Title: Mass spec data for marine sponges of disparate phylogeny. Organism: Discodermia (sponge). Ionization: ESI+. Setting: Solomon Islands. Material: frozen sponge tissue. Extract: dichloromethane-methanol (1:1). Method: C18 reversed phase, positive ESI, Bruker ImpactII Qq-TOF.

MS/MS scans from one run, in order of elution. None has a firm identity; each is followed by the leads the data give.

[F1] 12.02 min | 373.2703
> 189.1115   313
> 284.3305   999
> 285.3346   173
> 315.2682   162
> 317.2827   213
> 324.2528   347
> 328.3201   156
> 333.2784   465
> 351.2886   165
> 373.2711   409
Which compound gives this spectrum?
Best ion formula, uncertain: C22H38NaO3+. This ion alone may not settle the call. Some main peaks are unassigned, so the spectrum may be mixed.

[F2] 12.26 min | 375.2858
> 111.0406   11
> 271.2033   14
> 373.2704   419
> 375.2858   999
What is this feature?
Best ion formula, uncertain: C22H40NaO3+. A better scan would help confirm this.

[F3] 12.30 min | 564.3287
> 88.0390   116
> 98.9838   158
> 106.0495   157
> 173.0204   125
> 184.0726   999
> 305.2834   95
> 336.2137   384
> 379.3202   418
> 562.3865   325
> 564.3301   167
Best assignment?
A weak lead: LPS 21:2, C27H50NO9P, [M+H]+.
Peak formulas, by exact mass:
  564.3301 C27H51NO9P+ precursor
  379.3202 C24H43O3+
  305.2834 C21H37O+
  184.0726 C5H15NO4P+
  173.0204 C3H10O6P+
  106.0495 C3H8NO3+
  98.9838 H4O4P+
  88.0390 C3H6NO2+

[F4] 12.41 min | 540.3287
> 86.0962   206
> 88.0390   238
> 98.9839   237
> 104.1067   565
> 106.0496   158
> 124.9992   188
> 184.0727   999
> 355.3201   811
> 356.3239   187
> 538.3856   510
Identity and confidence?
A weak lead: LPS 19:0, C25H50NO9P, [M+H]+.
Peak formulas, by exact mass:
  355.3201 C22H43O3+
  184.0727 C5H15NO4P+
  124.9992 C2H6O4P+
  106.0496 C3H8NO3+
  104.1067 C5H14NO+
  98.9839 H4O4P+
  88.0390 C3H6NO2+
  86.0962 C5H12N+

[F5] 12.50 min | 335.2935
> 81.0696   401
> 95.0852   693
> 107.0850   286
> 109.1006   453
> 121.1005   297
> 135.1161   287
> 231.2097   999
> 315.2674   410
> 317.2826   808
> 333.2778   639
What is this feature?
C22H39O2+; most likely C22H38O2 as [M+H]+. No structure assigned.
Peak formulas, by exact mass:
  317.2826 C22H37O+
  231.2097 C17H27+
  135.1161 C10H15+
  121.1005 C9H13+
  109.1006 C8H13+
  107.0850 C8H11+
  95.0852 C7H11+
  81.0696 C6H9+

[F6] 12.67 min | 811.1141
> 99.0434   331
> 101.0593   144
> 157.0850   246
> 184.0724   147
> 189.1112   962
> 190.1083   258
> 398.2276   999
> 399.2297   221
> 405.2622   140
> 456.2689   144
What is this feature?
Fragments with one fitting formula: 157.0850 C8H13O3+, 101.0593 C5H9O2+, 99.0434 C5H7O2+. No formula scored well. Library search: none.

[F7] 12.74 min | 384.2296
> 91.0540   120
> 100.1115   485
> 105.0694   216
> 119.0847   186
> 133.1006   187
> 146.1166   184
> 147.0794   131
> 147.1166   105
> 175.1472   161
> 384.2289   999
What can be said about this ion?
Fragments with one fitting formula: 147.1166 C11H15+, 133.1006 C10H13+, 119.0847 C9H11+, 105.0694 C8H9+, 100.1115 C6H14N+, 91.0540 C7H7+. Commonly read as 91.0540 (benzyl or tropylium), though other structures fit. Tentative formulas, best first: C20H35NO4P+ 0.09. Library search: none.

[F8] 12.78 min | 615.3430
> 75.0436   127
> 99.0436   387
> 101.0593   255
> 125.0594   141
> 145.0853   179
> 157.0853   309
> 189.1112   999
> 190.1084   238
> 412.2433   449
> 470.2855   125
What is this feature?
Fragments with one fitting formula: 157.0853 C8H13O3+, 145.0853 C7H13O3+, 125.0594 C7H9O2+, 101.0593 C5H9O2+, 99.0436 C5H7O2+, 75.0436 C3H7O2+. No formula scored well. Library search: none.

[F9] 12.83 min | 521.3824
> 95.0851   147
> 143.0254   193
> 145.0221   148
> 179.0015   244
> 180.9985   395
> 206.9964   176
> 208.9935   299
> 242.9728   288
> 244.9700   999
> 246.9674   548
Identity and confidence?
Best ion formula, uncertain: C31H53O6+. Some main peaks are unassigned, so the spectrum may be mixed.

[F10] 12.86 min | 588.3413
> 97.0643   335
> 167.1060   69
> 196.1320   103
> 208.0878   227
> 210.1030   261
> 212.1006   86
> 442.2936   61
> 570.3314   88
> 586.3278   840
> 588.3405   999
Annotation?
Neutral losses: H2O to 570.3314. Fragments with one fitting formula: 97.0643 C6H9O+. No formula scored well. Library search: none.

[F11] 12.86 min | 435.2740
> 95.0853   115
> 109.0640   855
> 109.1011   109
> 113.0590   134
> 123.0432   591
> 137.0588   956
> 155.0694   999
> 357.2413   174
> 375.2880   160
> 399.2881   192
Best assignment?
Best ion formula, uncertain: C25H39O6+.
Peak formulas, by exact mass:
  357.2413 C23H33O3+
  155.0694 C8H11O3+
  137.0588 C8H9O2+
  123.0432 C7H7O2+
  113.0590 C6H9O2+
  109.1011 C8H13+
  109.0640 C7H9O+
  95.0853 C7H11+

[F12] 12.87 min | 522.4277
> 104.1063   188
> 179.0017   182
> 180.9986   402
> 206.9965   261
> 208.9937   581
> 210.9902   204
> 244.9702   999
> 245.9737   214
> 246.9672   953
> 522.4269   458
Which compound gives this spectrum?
Fragments with one fitting formula: 104.1063 C5H14NO+. Commonly read as 104.1063 (choline), though other structures fit. No formula scored well. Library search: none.

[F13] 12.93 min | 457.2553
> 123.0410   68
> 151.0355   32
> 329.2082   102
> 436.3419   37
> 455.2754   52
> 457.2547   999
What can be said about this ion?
C25H38NaO6+; most likely C25H38O6 as [M+Na]+. No structure assigned.
Peak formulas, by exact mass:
  457.2547 C25H38NaO6+ precursor
  329.2082 C19H30NaO3+
  151.0355 C6H8NaO3+
  123.0410 C5H8NaO2+

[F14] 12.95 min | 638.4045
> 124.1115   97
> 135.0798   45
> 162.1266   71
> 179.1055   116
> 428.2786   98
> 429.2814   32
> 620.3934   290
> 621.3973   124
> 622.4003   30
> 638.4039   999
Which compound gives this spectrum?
Best ion formula, uncertain: C38H56NO7+.
Peak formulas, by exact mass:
  638.4039 C38H56NO7+ precursor
  620.3934 C38H54NO6+
  428.2786 C26H38NO4+
  179.1055 C11H15O2+
  162.1266 C11H16N+
  135.0798 C9H11O+
  124.1115 C8H14N+

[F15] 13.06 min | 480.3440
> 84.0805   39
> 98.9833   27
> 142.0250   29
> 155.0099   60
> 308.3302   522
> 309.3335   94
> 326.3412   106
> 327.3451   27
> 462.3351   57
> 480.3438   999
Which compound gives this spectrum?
Probably LPE O-19:1, C24H50NO6P, as [M+H]+.
Peak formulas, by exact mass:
  480.3438 C24H51NO6P+ precursor
  326.3412 C21H44NO+
  308.3302 C21H42N+
  155.0099 C3H8O5P+
  142.0250 C2H9NO4P+
  98.9833 H4O4P+
  84.0805 C5H10N+

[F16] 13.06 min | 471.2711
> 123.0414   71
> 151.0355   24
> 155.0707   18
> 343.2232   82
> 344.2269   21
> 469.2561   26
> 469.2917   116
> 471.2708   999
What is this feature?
C26H40NaO6+; most likely C26H40O6 as [M+Na]+. No structure assigned.

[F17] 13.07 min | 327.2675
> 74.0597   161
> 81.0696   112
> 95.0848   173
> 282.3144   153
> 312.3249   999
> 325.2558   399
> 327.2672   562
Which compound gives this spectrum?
Fragments with one fitting formula: 95.0848 C7H11+, 81.0696 C6H9+, 74.0597 C3H8NO+. No formula scored well. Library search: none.

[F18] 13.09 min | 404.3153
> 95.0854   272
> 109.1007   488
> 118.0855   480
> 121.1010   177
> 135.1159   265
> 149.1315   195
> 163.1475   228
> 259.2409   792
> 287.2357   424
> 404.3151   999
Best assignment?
C25H42NO3+; most likely C25H41NO3 as [M+H]+. No structure assigned. Class: Prenol lipids.
Peak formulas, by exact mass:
  404.3151 C25H42NO3+ precursor
  287.2357 C20H31O+
  259.2409 C19H31+
  163.1475 C12H19+
  149.1315 C11H17+
  135.1159 C10H15+
  121.1010 C9H13+
  118.0855 C5H12NO2+
  109.1007 C8H13+
  95.0854 C7H11+

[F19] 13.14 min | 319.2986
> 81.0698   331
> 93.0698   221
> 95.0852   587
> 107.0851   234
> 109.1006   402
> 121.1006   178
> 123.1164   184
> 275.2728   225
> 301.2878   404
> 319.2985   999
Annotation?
C22H39O+; most likely C22H40O2 as [M+H-H2O]+. No structure assigned. Class: Fatty Acyls.
Peak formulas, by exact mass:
  319.2985 C22H39O+ precursor
  301.2878 C22H37+
  275.2728 C20H35+
  123.1164 C9H15+
  121.1006 C9H13+
  109.1006 C8H13+
  107.0851 C8H11+
  95.0852 C7H11+
  93.0698 C7H9+
  81.0698 C6H9+

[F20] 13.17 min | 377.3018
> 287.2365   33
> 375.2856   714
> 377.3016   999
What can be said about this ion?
Best ion formula, uncertain: C22H42NaO3+.

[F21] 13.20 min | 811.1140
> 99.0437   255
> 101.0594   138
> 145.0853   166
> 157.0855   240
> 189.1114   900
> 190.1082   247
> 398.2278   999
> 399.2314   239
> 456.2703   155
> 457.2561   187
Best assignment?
Fragments with one fitting formula: 157.0855 C8H13O3+, 145.0853 C7H13O3+, 101.0594 C5H9O2+, 99.0437 C5H7O2+. No formula scored well. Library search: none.

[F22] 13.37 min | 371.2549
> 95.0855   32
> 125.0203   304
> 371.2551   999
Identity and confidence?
Composition C22H36NaO3+; not identified further. This ion alone may not settle the call.
Peak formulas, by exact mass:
  371.2551 C22H36NaO3+ precursor
  125.0203 C4H6NaO3+
  95.0855 C7H11+

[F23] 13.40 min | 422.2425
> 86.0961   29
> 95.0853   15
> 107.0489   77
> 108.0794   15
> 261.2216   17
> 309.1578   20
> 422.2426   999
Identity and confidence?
Fragments with one fitting formula: 107.0489 C7H7O+, 95.0853 C7H11+, 86.0961 C5H12N+. Commonly read as 86.0961 (leucine or isoleucine immonium), though other structures fit. No formula scored well. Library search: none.

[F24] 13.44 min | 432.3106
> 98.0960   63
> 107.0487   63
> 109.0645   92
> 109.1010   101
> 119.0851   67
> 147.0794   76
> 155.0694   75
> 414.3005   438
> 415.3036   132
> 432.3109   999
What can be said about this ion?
Composition C26H42NO4+; not identified further.
Peak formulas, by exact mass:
  432.3109 C26H42NO4+ precursor
  155.0694 C8H11O3+
  147.0794 C10H11O+
  119.0851 C9H11+
  109.1010 C8H13+
  109.0645 C7H9O+
  107.0487 C7H7O+
  98.0960 C6H12N+

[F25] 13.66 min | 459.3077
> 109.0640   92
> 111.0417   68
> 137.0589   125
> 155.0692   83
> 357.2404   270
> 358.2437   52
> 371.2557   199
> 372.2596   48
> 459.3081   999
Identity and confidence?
Fragments with one fitting formula: 109.0640 C7H9O+. Tentative formulas, best first: C26H44NaO5+ 0.35. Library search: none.

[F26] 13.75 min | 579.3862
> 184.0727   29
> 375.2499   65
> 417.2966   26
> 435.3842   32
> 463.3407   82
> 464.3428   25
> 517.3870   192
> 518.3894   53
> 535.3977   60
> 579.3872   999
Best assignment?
Tentative formulas, best first: C27H56N4O7P+ 0.22. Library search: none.

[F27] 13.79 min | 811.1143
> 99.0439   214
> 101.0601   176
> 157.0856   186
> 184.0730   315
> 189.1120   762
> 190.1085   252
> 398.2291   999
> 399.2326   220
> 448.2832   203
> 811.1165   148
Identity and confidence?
Fragments with one fitting formula: 157.0856 C8H13O3+, 99.0439 C5H7O2+. No formula scored well. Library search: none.

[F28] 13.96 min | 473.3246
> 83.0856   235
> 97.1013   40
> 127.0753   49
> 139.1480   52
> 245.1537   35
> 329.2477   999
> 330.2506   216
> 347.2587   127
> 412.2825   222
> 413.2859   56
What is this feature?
Best ion formula, uncertain: C29H45O5+.

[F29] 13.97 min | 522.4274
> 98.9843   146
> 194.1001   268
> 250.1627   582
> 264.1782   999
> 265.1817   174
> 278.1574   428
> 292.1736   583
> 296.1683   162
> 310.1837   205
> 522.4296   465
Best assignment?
No formula scored well. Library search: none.

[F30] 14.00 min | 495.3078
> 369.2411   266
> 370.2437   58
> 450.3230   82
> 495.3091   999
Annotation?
Best ion formula, uncertain: C29H44NaO5+. This ion alone may not settle the call.
Peak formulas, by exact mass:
  495.3091 C29H44NaO5+ precursor
  369.2411 C24H33O3+
